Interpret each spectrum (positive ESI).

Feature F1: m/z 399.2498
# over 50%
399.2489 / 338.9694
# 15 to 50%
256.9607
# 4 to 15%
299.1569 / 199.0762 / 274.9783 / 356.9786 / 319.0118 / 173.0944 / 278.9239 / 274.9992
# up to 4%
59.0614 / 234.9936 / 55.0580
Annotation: Best ion formula, uncertain: C18H40O7P+. Observed at 3.5 min.

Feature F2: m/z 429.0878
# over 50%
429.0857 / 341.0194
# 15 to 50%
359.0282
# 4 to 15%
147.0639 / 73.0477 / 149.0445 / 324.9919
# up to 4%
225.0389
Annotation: Reads as siloxane background ion. (p = 0.95). Observed at 4.0 min.

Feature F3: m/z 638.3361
# over 50%
621.3105 [C33H51O7P2+]
# 15 to 50%
509.1842 [C25H35O7P2+] / 565.2473 [C29H43O7P2+] / 638.3364 [C33H54NO7P2+ precursor]
# 4 to 15%
453.1241 [C21H27O7P2+]
# up to 4%
335.1770 / 279.1154 / 223.0519 / 271.2061
Annotation: Best ion formula, uncertain: C33H54NO7P2+. (p = 0.59). Observed at 4.7 min.
Possible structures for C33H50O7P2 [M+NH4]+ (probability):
CC(C)(C)c1ccc(OP2OCC3(CO2)COP(=O)(Oc2ccc(C(C)(C)C)cc2C(C)(C)C)OC3)c(C(C)(C)C)c1, p=39%
not listed, p=61%

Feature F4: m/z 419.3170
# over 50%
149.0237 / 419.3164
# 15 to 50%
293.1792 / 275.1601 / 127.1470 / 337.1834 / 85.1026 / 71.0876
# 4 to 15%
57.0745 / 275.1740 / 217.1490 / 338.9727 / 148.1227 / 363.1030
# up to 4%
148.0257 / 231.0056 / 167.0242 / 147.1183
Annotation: Best ion formula, uncertain: C26H43O4+. A better scan would help confirm this. Observed at 4.8 min.

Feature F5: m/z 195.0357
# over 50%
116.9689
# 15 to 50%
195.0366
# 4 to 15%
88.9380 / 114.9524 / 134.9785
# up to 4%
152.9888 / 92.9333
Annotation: Reads as inorganic or metal-containing ion. (p = 0.80). Observed at 5.1 min.

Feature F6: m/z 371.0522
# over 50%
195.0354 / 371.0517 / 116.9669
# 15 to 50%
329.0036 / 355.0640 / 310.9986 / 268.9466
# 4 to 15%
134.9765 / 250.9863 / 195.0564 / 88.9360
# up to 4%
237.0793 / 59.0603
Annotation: Reads as metal adduct ion. (p = 0.78). Observed at 5.1 min.

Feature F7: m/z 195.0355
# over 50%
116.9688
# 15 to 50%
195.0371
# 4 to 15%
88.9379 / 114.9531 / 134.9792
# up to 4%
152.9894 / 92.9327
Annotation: Reads as inorganic or metal-containing ion. (p = 0.80). Observed at 5.3 min.

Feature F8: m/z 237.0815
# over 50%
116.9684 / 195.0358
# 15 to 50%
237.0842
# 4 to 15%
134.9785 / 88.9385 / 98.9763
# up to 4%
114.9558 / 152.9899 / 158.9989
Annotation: Likely calcium adduct ion: CaC8H21O3S+. (p = 0.93). Observed at 5.3 min.

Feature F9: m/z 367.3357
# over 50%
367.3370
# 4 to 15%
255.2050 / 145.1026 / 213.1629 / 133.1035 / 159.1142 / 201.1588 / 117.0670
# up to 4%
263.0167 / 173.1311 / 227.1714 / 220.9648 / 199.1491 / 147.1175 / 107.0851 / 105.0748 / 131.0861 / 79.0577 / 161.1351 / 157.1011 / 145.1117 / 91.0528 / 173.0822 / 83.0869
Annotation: Best ion formula, uncertain: C27H43+. Observed at 5.7 min.

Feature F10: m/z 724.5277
# over 50%
724.5256 [C41H75NO7P+ precursor]
# 15 to 50%
337.2740 [C21H37O3+] / 583.5057 / 388.2608 [C20H39NO4P+]
# 4 to 15%
339.2881 [C21H39O3+]
# up to 4%
386.2451 [C20H37NO4P+] / 460.2817 [C23H43NO6P+] / 706.5126 / 290.2849 / 462.2977
Annotation: A weak lead: PE O-36:5, C41H74NO7P, [M+H]+. (p = 0.64). Observed at 6.4 min.

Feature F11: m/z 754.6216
# over 50%
574.5538 [C38H72NO2+] / 264.2688 [C18H34N+] / 362.2758
# 15 to 50%
613.5455 [C37H73O6+] / 592.5592 [C42H72O+•] / 393.2942 / 363.2784 [C22H37NO3+•] / 361.2717 / 576.5657 [C42H72+•] / 394.2956 [C23H40NO4+] / 392.2879
# 4 to 15%
562.5536 [C37H72NO2+] / 252.2697 [C17H34N+] / 611.5368 / 485.2855 / 328.3235 [C20H42NO2+] / 282.2784 [C18H36NO+] / 307.2980
# up to 4%
486.2847 / 736.5415 / 309.3098 / 204.1840 / 612.5359 / 752.2101 / 352.3150
Annotation: A weak lead: HexCer 38:2;O2, C44H83NO8, [M+H]+. (p = 0.54). Observed at 7.3 min.

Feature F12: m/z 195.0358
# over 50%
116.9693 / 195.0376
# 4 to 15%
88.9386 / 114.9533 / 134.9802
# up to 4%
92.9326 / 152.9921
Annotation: Reads as inorganic or metal-containing ion. (p = 0.80). Observed at 7.4 min.

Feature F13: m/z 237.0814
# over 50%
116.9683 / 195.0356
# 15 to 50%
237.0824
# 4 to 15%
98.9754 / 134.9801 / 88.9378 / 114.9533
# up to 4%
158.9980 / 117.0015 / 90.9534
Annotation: Likely calcium adduct ion: CaC8H21O3S+. (p = 0.93). Observed at 7.6 min.

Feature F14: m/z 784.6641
# over 50%
622.6103 [C44H78O+•] / 784.6658 [C46H90NO8+ precursor] / 604.6010 [C40H78NO2+]
# 4 to 15%
766.6359 [C46H86O8+•] / 392.3130 / 390.3035 [C24H40NO3+] / 586.5882 / 391.3194 [C25H43O3+]
# up to 4%
393.3069 / 284.2973 / 266.2810 / 338.3440 / 753.5599
Annotation: Likely formula C46H89NO8 ([M+H]+, ion C46H90NO8+). (p = 0.89). Observed at 7.7 min.

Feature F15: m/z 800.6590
# over 50%
638.6057 [C40H80NO4+] / 800.6576 [C46H90NO9+ precursor] / 620.5927 [C44H76O+•]
# 4 to 15%
184.0740 [C9H12O4+•] / 782.6473 [C46H88NO8+]
# up to 4%
282.2807 / 602.5862 / 356.3546 / 659.5882 / 787.6611
Annotation: Likely the lipid HexCer 40:1;O3 (C46H89NO9, [M+H]+). (p = 0.88). Observed at 7.7 min.

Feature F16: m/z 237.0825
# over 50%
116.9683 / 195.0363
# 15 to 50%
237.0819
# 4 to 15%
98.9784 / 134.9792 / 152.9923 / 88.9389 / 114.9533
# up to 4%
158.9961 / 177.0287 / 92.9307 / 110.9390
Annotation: Likely calcium adduct ion: CaC8H21O3S+. (p = 0.93). Observed at 7.9 min.

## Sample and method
Run type: pooled QC
Method: positive ion mode
Project: Metabolomics Workbench ST000667 - GNPS - Diabetic Microvascular Plasma/Tissue Comparison
